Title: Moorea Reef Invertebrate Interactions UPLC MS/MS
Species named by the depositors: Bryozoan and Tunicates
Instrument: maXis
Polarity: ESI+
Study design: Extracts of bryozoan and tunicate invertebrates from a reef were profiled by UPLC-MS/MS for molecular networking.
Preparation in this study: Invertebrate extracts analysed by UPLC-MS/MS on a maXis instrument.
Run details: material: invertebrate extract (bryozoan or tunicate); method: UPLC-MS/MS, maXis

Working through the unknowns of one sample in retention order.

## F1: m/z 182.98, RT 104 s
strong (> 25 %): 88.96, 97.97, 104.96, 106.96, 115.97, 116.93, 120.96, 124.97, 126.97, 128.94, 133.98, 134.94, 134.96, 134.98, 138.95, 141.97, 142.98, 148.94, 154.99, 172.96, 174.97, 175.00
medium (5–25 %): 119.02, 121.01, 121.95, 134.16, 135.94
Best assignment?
Likely inorganic or metal-containing ion.

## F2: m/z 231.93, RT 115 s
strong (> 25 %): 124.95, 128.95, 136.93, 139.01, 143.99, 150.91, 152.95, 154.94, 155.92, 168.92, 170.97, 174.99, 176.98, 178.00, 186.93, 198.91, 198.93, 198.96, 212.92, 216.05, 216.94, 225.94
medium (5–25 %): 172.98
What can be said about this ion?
Likely inorganic or metal-containing ion.

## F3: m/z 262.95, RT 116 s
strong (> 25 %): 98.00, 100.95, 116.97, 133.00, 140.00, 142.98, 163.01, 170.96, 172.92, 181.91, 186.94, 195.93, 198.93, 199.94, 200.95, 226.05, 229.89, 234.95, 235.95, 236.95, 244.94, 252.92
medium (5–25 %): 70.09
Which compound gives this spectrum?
Likely inorganic or metal-containing ion.

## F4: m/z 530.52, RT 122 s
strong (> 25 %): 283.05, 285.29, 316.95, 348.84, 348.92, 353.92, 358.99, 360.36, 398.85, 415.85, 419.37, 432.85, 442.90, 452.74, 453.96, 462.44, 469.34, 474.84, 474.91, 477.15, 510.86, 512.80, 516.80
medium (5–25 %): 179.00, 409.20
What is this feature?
Likely inorganic or metal-containing ion.

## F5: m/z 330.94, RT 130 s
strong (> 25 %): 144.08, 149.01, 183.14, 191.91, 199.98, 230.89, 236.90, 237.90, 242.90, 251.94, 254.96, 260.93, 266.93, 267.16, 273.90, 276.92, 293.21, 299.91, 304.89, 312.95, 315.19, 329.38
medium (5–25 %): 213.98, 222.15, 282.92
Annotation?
Likely inorganic or metal-containing ion.

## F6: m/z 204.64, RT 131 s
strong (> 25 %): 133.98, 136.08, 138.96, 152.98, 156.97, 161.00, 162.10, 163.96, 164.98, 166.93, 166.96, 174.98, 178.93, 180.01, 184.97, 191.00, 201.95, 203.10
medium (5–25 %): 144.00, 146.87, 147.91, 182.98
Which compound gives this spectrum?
Likely inorganic or metal-containing ion.

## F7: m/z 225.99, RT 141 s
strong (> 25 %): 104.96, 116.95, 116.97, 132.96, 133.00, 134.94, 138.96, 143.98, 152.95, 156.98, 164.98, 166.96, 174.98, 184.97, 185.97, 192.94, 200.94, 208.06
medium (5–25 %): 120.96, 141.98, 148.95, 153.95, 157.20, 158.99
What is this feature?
Likely inorganic or metal-containing ion.

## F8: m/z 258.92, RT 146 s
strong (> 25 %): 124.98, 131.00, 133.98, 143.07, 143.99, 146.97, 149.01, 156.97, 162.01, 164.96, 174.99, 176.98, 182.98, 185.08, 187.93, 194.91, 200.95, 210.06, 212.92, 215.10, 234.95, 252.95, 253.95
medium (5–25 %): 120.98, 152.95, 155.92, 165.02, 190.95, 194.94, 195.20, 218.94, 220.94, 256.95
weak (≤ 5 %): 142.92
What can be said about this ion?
Likely inorganic or metal-containing ion.

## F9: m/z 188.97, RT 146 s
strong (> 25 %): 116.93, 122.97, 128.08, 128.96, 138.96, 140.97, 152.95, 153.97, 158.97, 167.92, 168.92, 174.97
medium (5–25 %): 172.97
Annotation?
Likely inorganic or metal-containing ion.

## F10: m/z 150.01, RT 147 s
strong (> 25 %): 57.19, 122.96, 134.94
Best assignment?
Likely inorganic or metal-containing ion. A better scan would help confirm this.

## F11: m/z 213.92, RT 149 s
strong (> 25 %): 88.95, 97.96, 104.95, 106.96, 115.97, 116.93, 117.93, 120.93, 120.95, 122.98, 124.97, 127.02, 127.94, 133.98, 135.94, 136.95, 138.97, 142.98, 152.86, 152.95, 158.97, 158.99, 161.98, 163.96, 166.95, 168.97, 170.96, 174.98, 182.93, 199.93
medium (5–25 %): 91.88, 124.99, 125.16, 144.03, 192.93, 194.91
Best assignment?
Likely inorganic or metal-containing ion.

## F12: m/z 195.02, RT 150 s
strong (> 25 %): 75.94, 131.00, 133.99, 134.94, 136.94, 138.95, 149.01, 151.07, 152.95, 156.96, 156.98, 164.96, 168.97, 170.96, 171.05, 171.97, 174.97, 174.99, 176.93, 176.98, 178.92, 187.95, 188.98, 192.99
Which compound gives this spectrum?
Likely inorganic or metal-containing ion.

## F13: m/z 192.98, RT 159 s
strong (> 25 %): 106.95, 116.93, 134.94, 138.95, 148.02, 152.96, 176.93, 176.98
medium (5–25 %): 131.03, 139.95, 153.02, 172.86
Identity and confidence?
Likely inorganic or metal-containing ion.

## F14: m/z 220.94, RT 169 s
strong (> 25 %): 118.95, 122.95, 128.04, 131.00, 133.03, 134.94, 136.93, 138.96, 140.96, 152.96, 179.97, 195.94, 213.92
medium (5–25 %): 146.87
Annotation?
Likely inorganic or metal-containing ion.

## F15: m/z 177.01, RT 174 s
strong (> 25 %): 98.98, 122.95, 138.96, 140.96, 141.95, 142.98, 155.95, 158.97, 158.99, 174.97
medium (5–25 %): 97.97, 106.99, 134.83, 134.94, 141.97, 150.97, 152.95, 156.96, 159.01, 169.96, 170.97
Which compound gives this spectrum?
Likely inorganic or metal-containing ion.

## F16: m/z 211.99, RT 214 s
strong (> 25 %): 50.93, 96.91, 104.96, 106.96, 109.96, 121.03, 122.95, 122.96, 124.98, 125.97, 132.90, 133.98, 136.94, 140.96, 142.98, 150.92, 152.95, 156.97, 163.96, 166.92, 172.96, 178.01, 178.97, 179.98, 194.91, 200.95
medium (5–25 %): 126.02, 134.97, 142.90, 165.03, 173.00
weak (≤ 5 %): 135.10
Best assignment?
Likely inorganic or metal-containing ion.
